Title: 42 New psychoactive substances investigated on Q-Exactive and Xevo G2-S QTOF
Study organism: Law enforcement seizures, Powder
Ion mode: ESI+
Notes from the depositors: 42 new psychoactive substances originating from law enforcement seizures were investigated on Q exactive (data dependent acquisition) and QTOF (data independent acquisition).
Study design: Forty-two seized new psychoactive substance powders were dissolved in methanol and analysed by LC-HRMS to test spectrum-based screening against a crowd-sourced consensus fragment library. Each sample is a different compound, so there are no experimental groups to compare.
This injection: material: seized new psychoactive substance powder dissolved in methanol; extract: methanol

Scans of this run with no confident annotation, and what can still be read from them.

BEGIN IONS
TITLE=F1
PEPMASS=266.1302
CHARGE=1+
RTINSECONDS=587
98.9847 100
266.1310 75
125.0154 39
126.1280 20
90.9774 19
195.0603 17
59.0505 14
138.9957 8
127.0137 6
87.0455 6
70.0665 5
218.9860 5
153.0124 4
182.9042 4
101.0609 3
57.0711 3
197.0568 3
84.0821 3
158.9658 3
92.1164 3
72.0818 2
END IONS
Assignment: Composition C15H21ClNO+; not identified further.

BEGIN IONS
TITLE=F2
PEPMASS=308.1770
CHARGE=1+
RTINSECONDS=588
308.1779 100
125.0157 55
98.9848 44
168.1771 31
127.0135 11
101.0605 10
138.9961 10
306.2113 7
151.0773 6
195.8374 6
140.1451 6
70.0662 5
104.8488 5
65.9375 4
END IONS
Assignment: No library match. No confident formula. Low-mass fragments fit 140.1451 C9H18N+, 70.0662 C4H8N+.

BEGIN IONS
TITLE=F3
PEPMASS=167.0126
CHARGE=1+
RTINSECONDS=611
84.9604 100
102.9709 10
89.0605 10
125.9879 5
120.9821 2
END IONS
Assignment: Reads as inorganic or metal-containing ion. (p = 0.80)

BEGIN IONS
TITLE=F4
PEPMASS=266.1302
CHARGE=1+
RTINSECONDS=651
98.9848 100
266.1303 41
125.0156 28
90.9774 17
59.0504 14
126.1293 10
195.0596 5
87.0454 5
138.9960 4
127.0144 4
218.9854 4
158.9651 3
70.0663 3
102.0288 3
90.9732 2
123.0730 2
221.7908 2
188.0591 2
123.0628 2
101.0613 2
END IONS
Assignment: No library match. No confident formula. Low-mass fragments fit 126.1293 C8H16N+, 59.0504 C3H7O+.

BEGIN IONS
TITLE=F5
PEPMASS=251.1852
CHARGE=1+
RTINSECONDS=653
59.0501 100 C3H7O+
84.9604 64
101.0602 37 C5H9O2+
143.9988 23
98.9859 20
102.9712 14
117.0929 6
187.0300 6
125.9871 6
104.1110 5
57.0711 5 C4H9+
53.0191 4
55.0239 4
END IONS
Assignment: Best ion formula, uncertain: C12H27O5+. This spectrum alone may not be enough to confirm it. (p = 0.69).
Possible structures for C12H26O5 [M+H]+ (probability): Tetrapropylene glycol, CC(O)COC(C)COC(C)COC(C)CO (6%); 3-[3-[3-(3-hydroxypropoxy)propoxy]propoxy]propan-1-ol, OCCCOCCCOCCCOCCCO (5%); CC(O)COCC(C)OC(C)COCC(C)O (3%); none of these (86%)

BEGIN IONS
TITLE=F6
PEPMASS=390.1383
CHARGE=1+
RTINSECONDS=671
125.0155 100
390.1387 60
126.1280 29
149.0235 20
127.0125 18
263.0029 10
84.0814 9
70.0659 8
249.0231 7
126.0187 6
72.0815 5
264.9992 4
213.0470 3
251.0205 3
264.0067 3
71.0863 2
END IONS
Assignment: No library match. No confident formula. Low-mass fragments fit 126.1280 C8H16N+, 84.0814 C5H10N+, 70.0659 C4H8N+.

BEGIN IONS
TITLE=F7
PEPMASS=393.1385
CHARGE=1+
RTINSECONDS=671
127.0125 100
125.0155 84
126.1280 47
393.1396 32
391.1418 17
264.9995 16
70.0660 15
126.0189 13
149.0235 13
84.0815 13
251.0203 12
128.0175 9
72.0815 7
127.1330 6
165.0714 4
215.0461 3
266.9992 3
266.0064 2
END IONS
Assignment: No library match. Candidate ion formulas, none certain: C20H20F3N2O3+ 0.17. Low-mass fragments fit 126.1280 C8H16N+, 84.0815 C5H10N+, 72.0815 C4H10N+, 70.0660 C4H8N+.

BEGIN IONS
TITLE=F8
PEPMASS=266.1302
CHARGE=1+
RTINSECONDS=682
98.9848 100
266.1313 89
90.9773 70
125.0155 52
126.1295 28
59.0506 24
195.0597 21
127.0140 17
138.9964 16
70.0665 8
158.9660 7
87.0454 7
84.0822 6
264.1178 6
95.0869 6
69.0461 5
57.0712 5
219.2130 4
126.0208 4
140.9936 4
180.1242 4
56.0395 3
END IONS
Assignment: Composition C15H21ClNO+; not identified further.

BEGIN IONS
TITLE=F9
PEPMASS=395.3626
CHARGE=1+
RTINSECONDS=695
395.3634 100 C24H47N2O2+ precursor
197.2015 76 C12H25N2+
377.3528 35 C24H45N2O+ (loss of H2O)
195.1233 16
89.0605 15
378.3563 13
198.1879 12
198.2074 8
95.0871 8 C7H11+
95.0176 7
69.0710 6 C5H9+
393.3138 4
180.1770 4
133.0874 4
81.0711 4 C6H9+
124.1133 3 C8H14N+
92.1165 3
335.3114 3
55.0555 3
67.0553 3
97.1027 3
71.0865 3
110.0977 2
183.1756 2
199.1906 2
79.0557 2
83.0870 2
107.0876 2
END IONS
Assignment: Best ion formula, uncertain: C24H47N2O2+. (p = 0.78).
Possible structures for C24H46N2O2 [M+H]+ (probability): 1,14-diazacyclohexacosane-2,15-dione, O=C1CCCCCCCCCCCNC(=O)CCCCCCCCCCCN1 (35%); none of these (65%)

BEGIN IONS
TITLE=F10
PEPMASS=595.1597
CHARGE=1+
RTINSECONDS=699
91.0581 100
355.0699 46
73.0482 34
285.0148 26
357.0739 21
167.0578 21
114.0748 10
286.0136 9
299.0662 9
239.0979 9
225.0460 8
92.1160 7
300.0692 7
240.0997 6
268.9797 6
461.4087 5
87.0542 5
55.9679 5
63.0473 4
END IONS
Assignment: Reads as siloxane background ion. (p = 0.95)

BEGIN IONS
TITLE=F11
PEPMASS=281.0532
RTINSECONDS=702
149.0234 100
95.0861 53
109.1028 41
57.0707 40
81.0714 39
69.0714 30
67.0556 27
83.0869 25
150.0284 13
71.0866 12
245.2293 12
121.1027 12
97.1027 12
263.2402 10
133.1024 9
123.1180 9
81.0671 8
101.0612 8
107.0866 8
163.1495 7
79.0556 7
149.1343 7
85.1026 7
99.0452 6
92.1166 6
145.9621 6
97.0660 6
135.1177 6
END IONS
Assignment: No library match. Candidate ion formulas, none certain: C8H14N2O7P+ 0.27; C11H15NaO5P+ 0.12. Low-mass fragments fit 101.0612 C5H9O2+, 97.0660 C6H9O+, 79.0556 C6H7+, 71.0866 C5H11+, 69.0714 C5H9+, 67.0556 C5H7+, 57.0707 C4H9+.

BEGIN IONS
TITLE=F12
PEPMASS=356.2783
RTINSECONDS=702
103.0759 100 C5H11O2+
296.2946 40
59.0505 33 C3H7O+
91.0579 27
74.0979 17 C4H12N+
73.0481 8
285.0140 7
87.0454 7 C4H7O2+
57.0711 7 C4H9+
354.3214 7
297.3024 5
293.2139 5 C18H29O3+ (loss of C2H9NO)
55.0555 4 C4H7+
104.0798 4
165.9810 4
131.8776 3
END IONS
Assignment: Best ion formula, uncertain: C20H38NO4+. (p = 0.55)

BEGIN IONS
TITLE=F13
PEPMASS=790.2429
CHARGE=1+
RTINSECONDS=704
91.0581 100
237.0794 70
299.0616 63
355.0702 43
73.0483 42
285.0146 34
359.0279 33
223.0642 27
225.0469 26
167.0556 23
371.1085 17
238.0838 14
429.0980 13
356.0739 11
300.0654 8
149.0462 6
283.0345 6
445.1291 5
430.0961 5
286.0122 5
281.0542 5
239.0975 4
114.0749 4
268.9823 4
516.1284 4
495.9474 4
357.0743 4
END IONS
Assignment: Reads as siloxane background ion. (p = 0.95)

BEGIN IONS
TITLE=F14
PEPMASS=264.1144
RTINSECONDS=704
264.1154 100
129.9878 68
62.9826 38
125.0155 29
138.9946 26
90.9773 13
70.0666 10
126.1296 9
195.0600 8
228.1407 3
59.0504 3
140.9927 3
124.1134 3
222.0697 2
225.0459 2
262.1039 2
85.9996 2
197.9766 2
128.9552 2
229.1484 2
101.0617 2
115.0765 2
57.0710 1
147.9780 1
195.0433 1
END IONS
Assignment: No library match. No confident formula. Low-mass fragments fit 126.1296 C8H16N+, 70.0666 C4H8N+. Often a marker: 70.0666 (proline immonium); isomers are possible.

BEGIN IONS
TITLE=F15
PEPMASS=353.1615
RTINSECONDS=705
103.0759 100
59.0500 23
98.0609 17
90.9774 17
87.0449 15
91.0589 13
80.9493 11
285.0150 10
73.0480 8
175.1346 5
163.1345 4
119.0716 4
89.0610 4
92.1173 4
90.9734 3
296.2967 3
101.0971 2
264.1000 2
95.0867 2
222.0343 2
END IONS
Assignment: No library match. Candidate ion formulas, none certain: C17H26N2O4P+ 0.12. Low-mass fragments fit 87.0449 C4H7O2+, 59.0500 C3H7O+.

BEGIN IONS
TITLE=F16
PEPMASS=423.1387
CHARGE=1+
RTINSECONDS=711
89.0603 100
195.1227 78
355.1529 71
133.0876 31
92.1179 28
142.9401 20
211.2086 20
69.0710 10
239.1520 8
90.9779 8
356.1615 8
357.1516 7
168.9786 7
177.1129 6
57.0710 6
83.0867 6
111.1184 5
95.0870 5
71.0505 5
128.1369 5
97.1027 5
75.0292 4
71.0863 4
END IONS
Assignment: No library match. No confident formula. Low-mass fragments fit 111.1184 C8H15+, 95.0870 C7H11+, 89.0603 C4H9O2+, 83.0867 C6H11+, 71.0505 C4H7O+, 69.0710 C5H9+, 57.0710 C4H9+. Often a marker: 89.0603 (polyethylene glycol unit); isomers are possible.

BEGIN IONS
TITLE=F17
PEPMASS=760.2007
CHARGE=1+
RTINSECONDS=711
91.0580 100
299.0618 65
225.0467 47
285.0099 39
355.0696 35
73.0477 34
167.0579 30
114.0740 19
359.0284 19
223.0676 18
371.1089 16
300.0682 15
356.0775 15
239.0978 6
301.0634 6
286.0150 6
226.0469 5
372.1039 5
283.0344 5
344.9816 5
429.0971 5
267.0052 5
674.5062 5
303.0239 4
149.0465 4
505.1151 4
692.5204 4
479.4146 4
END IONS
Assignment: Reads as siloxane background ion. (p = 0.95)

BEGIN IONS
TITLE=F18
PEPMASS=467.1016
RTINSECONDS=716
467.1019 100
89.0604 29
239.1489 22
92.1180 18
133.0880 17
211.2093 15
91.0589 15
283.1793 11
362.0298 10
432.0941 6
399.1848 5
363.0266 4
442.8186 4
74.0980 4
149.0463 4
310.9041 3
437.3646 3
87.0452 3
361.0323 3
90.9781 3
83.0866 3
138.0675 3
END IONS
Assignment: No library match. No confident formula. Low-mass fragments fit 89.0604 C4H9O2+, 87.0452 C4H7O2+, 83.0866 C6H11+, 74.0980 C4H12N+. Often a marker: 89.0604 (polyethylene glycol unit); isomers are possible.

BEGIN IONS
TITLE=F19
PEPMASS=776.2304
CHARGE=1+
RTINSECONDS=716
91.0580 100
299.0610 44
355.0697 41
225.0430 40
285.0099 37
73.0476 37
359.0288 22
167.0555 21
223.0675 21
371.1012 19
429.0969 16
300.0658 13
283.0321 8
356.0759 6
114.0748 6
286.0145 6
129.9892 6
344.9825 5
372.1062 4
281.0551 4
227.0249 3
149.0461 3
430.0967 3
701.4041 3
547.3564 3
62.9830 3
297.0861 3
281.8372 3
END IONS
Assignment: Reads as siloxane background ion. (p = 0.95)
